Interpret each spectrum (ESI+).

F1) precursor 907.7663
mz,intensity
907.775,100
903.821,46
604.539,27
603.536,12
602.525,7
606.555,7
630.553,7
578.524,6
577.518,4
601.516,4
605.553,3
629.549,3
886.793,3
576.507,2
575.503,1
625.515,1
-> Best ion formula, uncertain: C57H104NaO6+. (p = 0.62). Retention 645 s.
Peaks: 605.553 C39H73O4+ | 907.775 precursor

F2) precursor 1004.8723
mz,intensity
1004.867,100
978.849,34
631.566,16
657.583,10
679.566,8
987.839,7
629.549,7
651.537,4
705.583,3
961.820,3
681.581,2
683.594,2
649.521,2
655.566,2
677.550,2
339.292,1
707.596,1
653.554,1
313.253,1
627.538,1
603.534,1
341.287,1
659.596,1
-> Best ion formula, uncertain: C65H114NO6+. Likely class: Glycerolipids. A better scan would help confirm this. (p = 0.82). Retention 646 s.
Peaks: 629.549 C41H73O4+ | 631.566 C41H75O4+ | 649.521 C43H69O4+ | 651.537 C43H71O4+ | 655.566 C43H75O4+ | 657.583 C43H77O4+ | 677.550 C45H73O4+ | 679.566 C45H75O4+ | 681.581 C45H77O4+ | 683.594 C45H79O4+ | 705.583 C47H77O4+ | 707.596 C47H79O4+ | 961.820 C63H109O6+ loss of C2H5N | 978.849 C63H112NO6+ loss of C2H2 | 987.839 C65H111O6+ loss of NH3 | 1004.867 precursor

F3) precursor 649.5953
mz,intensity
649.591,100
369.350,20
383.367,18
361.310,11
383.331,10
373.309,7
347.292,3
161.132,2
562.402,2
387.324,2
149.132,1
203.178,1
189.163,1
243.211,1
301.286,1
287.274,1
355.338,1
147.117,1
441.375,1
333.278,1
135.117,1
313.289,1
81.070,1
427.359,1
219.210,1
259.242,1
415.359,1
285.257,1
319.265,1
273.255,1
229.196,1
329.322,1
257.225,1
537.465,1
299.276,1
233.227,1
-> Probably CE 18:2, C45H76O2, as [M+H]+. (p = 0.81). Retention 647 s.
Peaks: 81.070 C6H9+ | 135.117 C10H15+ | 147.117 C11H15+ | 149.132 C11H17+ | 161.132 C12H17+ | 189.163 C14H21+ | 229.196 C17H25+ | 243.211 C18H27+ | 259.242 C19H31+ | 285.257 C21H33+ | 287.274 C21H35+ | 313.289 C23H37+ | 319.265 C21H35O2+ | 333.278 C22H37O2+ | 355.338 C26H43+ | 361.310 C24H41O2+ | 369.350 C27H45+ | 373.309 C25H41O2+ | 383.331 C27H43O+ | 383.367 C28H47+ | 387.324 C26H43O2+ | 415.359 C28H47O2+ | 427.359 C29H47O2+ | 441.375 C30H49O2+ | 649.591 precursor

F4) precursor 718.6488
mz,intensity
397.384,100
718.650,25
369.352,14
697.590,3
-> Tentatively SE 29:1/20:4, CCC=CCC=CCC=CCC=CCCCCCCC(=O)OC1CCC2(C)C(=CCC3C2CCC2(C)C(C(C)CCC(CC)C(C)C)CCC32)C1 or a related isomer (C49H80O2, [M+NH4]+). Likely class: Steroids and steroid derivatives. (p = 0.62). Retention 652 s.
Candidates for C49H80O2 [M+NH4]+, with the chance of each: SE 29:1/20:4, CCC=CCC=CCC=CCC=CCCCCCCC(=O)OC1CCC2(C)C(=CCC3C2CCC2(C)C(C(C)CCC(CC)C(C)C)CCC32)C1, p=0.62 | CCCCCC=CC=CC=CC=CCCCCCCCC(=O)OC1CCC2(C)C(=CCC3C2CCC2(C)C(C(C)CCC(C)C(C)C)CCC32)C1, p=0.03 | something else, p=0.35
Peaks: 369.352 C27H45+ | 397.384 C29H49+ | 718.650 precursor

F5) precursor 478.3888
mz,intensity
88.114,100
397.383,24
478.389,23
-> Best ion formula, uncertain: C29H52NO4+. A better scan would help confirm this. Some main peaks are unassigned, so the spectrum may be mixed. Retention 654 s.

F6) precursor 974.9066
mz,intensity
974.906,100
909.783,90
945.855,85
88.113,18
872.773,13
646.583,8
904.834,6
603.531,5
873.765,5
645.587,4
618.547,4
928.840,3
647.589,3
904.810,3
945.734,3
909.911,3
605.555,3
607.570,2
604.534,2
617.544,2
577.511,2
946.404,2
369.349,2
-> Best ion formula, uncertain: C62H120NO6+. A better scan would help confirm this. Some main peaks are unassigned, so the spectrum may be mixed. Retention 655 s.

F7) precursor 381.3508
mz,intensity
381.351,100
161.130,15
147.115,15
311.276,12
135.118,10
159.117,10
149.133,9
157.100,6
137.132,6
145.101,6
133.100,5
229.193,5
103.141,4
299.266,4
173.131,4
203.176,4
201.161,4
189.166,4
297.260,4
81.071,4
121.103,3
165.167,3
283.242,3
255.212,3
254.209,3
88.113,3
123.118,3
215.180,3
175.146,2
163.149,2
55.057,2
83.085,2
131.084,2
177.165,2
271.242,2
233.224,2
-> Best ion formula, uncertain: C28H45+. A better scan would help confirm this. Retention 656 s.

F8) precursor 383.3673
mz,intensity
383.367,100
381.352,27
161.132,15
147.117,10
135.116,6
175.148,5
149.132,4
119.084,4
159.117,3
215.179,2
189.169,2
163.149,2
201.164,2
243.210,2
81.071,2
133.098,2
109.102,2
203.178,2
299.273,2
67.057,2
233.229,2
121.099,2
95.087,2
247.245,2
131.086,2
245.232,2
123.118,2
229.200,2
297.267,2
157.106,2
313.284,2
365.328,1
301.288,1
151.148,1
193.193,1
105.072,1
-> Composition C28H47+; not identified further. A better scan would help confirm this. Retention 656 s.

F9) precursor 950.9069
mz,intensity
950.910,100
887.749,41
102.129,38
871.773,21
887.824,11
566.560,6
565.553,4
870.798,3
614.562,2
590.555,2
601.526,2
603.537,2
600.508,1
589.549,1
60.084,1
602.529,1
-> Best ion formula, uncertain: C60H120NO6+. A better scan would help confirm this. Retention 658 s.

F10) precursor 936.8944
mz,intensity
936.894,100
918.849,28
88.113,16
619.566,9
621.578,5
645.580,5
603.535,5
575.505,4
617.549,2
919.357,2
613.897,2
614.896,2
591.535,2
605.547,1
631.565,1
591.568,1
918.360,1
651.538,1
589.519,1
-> Composition C59H118NO6+; not identified further. Retention 661 s.

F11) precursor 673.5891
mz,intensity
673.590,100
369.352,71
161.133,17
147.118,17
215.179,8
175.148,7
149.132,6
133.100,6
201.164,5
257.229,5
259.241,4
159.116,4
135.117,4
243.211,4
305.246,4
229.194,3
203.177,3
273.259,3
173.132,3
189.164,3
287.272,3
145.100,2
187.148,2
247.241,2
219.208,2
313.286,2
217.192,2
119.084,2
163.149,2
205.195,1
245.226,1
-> Probably CE 20:4, C47H76O2, as [M+H]+. A better scan would help confirm this. (p = 0.70). Retention 664 s.
Peaks: 135.117 C10H15+ | 147.118 C11H15+ | 149.132 C11H17+ | 159.116 C12H15+ | 161.133 C12H17+ | 175.148 C13H19+ | 201.164 C15H21+ | 215.179 C16H23+ | 229.194 C17H25+ | 243.211 C18H27+ | 259.241 C19H31+ | 273.259 C20H33+ | 369.352 C27H45+ | 673.590 precursor

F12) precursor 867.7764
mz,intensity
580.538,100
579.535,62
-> Composition C55H104NaO5+; not identified further. Another ion of the same compound would help confirm this. Retention 665 s.

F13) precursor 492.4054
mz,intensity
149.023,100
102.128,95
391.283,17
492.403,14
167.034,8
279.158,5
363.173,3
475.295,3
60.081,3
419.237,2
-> Best ion formula, uncertain: C30H54NO4+. This spectrum alone may not be enough to confirm it. (p = 0.77). Retention 669 s.
Peaks: 149.023 C8H5O3+ | 167.034 C8H7O4+ | 279.158 C16H23O4+ | 391.283 C24H39O4+ | 492.403 precursor

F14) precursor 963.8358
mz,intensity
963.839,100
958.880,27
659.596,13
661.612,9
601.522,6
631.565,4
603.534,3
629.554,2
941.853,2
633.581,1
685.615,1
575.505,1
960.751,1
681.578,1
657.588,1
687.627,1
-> Best ion formula, uncertain: C61H112NaO6+. Likely class: Glycerolipids. (p = 0.89). Retention 671 s.
Peaks: 601.522 C39H69O4+ | 629.554 C41H73O4+ | 963.839 precursor

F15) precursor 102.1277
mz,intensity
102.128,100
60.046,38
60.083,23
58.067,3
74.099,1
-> Best ion formula, uncertain: C6H16N+. Possibly formed in the source. Retention 672 s.

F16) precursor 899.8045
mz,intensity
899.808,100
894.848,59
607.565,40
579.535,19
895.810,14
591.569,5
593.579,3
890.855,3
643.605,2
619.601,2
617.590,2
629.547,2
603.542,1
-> Best ion formula, uncertain: C56H108NaO6+. Retention 676 s.

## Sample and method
Species: Mus musculus
Study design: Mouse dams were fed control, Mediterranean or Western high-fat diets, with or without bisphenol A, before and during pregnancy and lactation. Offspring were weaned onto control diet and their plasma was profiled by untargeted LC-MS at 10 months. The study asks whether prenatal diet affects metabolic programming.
This injection: treatment: maternal control diet, no BPA; material: plasma; time: 10 months
Project: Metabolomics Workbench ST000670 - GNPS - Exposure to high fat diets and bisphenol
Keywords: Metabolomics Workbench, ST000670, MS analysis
